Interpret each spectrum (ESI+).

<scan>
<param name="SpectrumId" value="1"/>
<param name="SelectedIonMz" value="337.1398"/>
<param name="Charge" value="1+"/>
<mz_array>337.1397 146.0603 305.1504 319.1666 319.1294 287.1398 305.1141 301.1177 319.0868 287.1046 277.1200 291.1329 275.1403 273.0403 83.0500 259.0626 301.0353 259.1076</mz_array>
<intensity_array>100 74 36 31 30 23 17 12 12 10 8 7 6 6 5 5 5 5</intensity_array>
<annotation>"C16H21N2O6+ (precursor)" "C9H8NO+" "" "" "C16H19N2O5+ (H2O lost)" "" "C15H17N2O5+ (CH4O lost)" "C16H17N2O4+ (2 H2O lost)" "" "C15H15N2O4+ (CH6O2 lost)" "C14H17N2O4+ (C2H4O2 lost)" "" "C15H19N2O3+ (CH2O3 lost)" "" "C5H7O+" "C14H11O5+ (C2H10N2O lost)" "" "C14H15N2O3+ (C2H6O3 lost)"</annotation>
</scan>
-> Ion C16H21N2O6+, likely [M+H]+ of C16H20N2O6; structure open. Confidence 0.75. RT = 161 s

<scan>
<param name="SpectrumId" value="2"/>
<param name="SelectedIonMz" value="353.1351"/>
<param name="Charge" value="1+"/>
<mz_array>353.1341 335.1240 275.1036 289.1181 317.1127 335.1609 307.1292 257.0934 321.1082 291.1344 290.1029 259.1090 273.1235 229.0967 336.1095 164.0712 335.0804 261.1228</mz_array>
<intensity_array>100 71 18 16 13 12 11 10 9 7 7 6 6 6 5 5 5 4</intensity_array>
<annotation>"C16H21N2O7+ (precursor)" "C16H19N2O6+ (H2O lost)" "C14H15N2O4+ (C2H6O3 lost)" "C15H17N2O4+ (CH2O2 + H2O lost)" "C16H17N2O5+ (2 H2O lost)" "" "C15H19N2O5+ (CH2O2 lost)" "C14H13N2O3+ (C2H8O4 lost)" "C15H17N2O6+ (CH4O lost)" "C15H19N2O4+ (CH2O3 lost)" "C15H16NO5+ (CH5NO2 lost)" "C14H15N2O3+ (C2H6O4 lost)" "C15H17N2O3+ (CH4O4 lost)" "C13H13N2O2+" "C16H18NO7+ (NH3 lost)" "C9H10NO2+" "" ""</annotation>
</scan>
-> Ion C16H21N2O7+, likely [M+H]+ of C16H20N2O7; structure open. Confidence 0.83. RT = 162 s

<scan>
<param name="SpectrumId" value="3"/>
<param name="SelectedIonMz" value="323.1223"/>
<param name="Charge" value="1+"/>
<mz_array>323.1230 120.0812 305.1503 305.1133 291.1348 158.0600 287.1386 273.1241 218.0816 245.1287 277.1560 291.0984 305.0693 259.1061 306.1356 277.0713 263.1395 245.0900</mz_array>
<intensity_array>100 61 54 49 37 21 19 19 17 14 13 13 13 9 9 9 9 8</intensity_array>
<annotation>"C15H19N2O6+ (precursor)" "C8H10N+" "" "C15H17N2O5+ (H2O lost)" "" "C10H8NO+" "" "" "C12H12NO3+" "C14H17N2O2+ (CH2O4 lost)" "" "C14H15N2O5+ (CH4O lost)" "" "C11H17NO6+•" "" "C14H13O6+ (CH6N2 lost)" "" "C10H15NO6+•"</annotation>
</scan>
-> Ion formula probably C15H19N2O6+. This scan alone may not settle the call. Confidence 0.61. RT = 162 s

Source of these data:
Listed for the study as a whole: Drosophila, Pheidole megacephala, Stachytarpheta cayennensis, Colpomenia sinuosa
Instrument: Q Exactive
Method: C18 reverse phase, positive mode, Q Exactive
Latitude and longitude as deposited: 21.64 N, 158.06 W
Extract: methanol (100%)
Material: seawater dissolved organic matter
Data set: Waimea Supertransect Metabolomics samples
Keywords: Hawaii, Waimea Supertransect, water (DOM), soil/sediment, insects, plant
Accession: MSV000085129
